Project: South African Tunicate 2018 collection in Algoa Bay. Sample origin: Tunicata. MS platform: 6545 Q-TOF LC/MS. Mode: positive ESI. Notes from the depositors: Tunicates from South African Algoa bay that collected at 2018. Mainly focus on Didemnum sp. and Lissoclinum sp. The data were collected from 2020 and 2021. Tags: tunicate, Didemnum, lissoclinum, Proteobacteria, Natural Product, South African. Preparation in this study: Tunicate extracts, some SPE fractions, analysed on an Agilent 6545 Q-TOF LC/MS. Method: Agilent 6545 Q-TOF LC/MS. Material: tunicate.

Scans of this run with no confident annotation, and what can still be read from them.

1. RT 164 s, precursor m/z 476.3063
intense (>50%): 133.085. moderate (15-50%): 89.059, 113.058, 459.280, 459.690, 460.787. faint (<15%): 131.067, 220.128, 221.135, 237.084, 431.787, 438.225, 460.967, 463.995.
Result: Likely decaethylene glycol, OCCOCCOCCOCCOCCOCCOCCOCCOCCOCCO (C20H42O11, [M+NH4]+).
Annotated peaks: 89.059: C4H9O2+ (piece *CCOCCO) | 133.085: C6H13O3+ (piece *CCOCCOCCO) | 459.280: C20H43O11+ (loss of NH3)
Ranked candidates for C20H42O11 [M+NH4]+: decaethylene glycol, OCCOCCOCCOCCOCCOCCOCCOCCOCCOCCO, p=84% | something else, p=16%

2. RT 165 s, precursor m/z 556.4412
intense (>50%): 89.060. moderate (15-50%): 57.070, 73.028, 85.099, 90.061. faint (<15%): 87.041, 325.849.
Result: Tentatively Octaethylene glycol monododecyl ether, CCCCCCCCCCCCOCCOCCOCCOCCOCCOCCOCCOCCO or a related isomer (C28H58O9, [M+NH4]+). Class: Organooxygen compounds. This scan alone may not settle the call.
Annotated peaks: 57.070: C4H9+ | 73.028: C3H5O2+ | 89.060: C4H9O2+
Ranked candidates for C28H58O9 [M+NH4]+: Octaethylene glycol monododecyl ether, CCCCCCCCCCCCOCCOCCOCCOCCOCCOCCOCCOCCO, p=70% | something else, p=30%

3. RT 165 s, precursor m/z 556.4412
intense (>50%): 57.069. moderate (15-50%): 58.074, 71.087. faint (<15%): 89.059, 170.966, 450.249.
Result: Tentatively Octaethylene glycol monododecyl ether, CCCCCCCCCCCCOCCOCCOCCOCCOCCOCCOCCOCCO or a related isomer (C28H58O9, [M+NH4]+).
Annotated peaks: 57.069: C4H9+ | 89.059: C4H9O2+
Ranked candidates for C28H58O9 [M+NH4]+: Octaethylene glycol monododecyl ether, CCCCCCCCCCCCOCCOCCOCCOCCOCCOCCOCCOCCO, p=46% | something else, p=54%

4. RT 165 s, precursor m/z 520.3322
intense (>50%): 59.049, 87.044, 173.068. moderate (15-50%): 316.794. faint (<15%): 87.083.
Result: Ion formula C22H50NO12+; adduct and structure open. This scan alone may not settle the call.
Annotated peaks: 59.049: C3H7O+ | 87.044: C4H7O2+

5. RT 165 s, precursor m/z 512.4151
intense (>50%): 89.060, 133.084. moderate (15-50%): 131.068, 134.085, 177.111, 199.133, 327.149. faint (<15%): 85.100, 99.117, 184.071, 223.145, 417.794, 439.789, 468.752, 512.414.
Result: Ion formula C26H58NO8+; adduct and structure open. This scan alone may not settle the call.
Annotated peaks: 85.100: C6H13+ | 89.060: C4H9O2+ | 177.111: C8H17O4+ | 199.133: C11H19O3+ | 512.414: C26H58NO8+ precursor
Ranked candidates for C26H54O8 [M+NH4]+: Dodecylheptaglycol, CCCCCCCCCCCCOCCOCCOCCOCCOCCOCCOCCO, p=32% | something else, p=68%

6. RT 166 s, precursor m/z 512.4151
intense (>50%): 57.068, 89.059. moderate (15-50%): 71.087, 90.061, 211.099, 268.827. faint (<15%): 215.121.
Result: Ion formula C26H58NO8+; adduct and structure open. This scan alone may not settle the call.

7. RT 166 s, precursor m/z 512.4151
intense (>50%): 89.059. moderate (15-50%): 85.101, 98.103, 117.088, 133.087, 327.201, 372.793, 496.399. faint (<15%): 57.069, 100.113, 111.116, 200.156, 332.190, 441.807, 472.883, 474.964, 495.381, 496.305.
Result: Ion formula C26H58NO8+; adduct and structure open. This scan alone may not settle the call.

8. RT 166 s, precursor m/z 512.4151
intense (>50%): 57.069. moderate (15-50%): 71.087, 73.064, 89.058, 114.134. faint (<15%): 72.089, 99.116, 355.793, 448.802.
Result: Ion formula probably C26H58NO8+. This scan alone may not settle the call.
Annotated peaks: 57.069: C4H9+ | 73.064: C4H9O+
Ranked candidates for C26H54O8 [M+NH4]+: Dodecylheptaglycol, CCCCCCCCCCCCOCCOCCOCCOCCOCCOCCOCCO, p=40% | CCCCCCCCCCCCC(O)COCCOCCOCCOCCOCCOCCO, p=3% | something else, p=57%

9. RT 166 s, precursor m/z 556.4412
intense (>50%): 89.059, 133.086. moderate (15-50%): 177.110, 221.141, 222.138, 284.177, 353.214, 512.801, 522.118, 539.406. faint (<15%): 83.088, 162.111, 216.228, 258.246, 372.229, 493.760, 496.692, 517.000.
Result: Likely Octaethylene glycol monododecyl ether, CCCCCCCCCCCCOCCOCCOCCOCCOCCOCCOCCOCCO or a close isomer (C28H58O9, [M+NH4]+).

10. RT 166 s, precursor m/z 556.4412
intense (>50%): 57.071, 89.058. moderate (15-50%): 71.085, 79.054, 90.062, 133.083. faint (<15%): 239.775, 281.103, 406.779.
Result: Ion formula C28H62NO9+; adduct and structure open. This scan alone may not settle the call.

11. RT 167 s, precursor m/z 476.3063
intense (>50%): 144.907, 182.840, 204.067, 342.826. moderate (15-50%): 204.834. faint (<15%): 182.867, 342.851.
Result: Ion formula probably C20H46NO11+. This scan alone may not settle the call. Much of the strong signal is not assigned to this ion.

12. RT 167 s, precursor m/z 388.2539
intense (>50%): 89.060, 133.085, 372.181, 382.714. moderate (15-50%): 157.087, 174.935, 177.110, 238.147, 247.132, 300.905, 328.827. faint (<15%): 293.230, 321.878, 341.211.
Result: Ion formula C16H38NO9+; adduct and structure open. This scan alone may not settle the call.

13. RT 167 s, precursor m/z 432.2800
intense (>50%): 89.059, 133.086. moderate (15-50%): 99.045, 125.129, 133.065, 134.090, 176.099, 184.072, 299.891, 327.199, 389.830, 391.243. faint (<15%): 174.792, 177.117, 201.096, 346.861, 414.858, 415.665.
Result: Ion formula probably C18H42NO10+. This scan alone may not settle the call.

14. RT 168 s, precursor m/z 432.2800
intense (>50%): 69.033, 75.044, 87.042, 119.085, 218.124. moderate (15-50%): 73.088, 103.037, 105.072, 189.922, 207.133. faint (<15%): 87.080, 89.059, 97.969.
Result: Ion formula probably C18H42NO10+. This scan alone may not settle the call.
Annotated peaks: 69.033: C4H5O+ | 75.044: C3H7O2+ | 89.059: C4H9O2+ | 119.085: C9H11+

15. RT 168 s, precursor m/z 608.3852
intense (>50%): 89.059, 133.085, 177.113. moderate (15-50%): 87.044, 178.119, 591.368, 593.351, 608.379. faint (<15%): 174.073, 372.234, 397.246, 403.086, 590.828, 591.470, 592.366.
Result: Likely HO-PEG13-OH, OCCOCCOCCOCCOCCOCCOCCOCCOCCOCCOCCOCCOCCO or a close isomer (C26H54O14, [M+NH4]+). Class: Organooxygen compounds.
Annotated peaks: 87.044: C4H7O2+ | 89.059: C4H9O2+ | 133.085: C6H13O3+ | 608.379: C26H58NO14+ precursor
Ranked candidates for C26H54O14 [M+NH4]+: HO-PEG13-OH, OCCOCCOCCOCCOCCOCCOCCOCCOCCOCCOCCOCCOCCO, p=38% | something else, p=62%
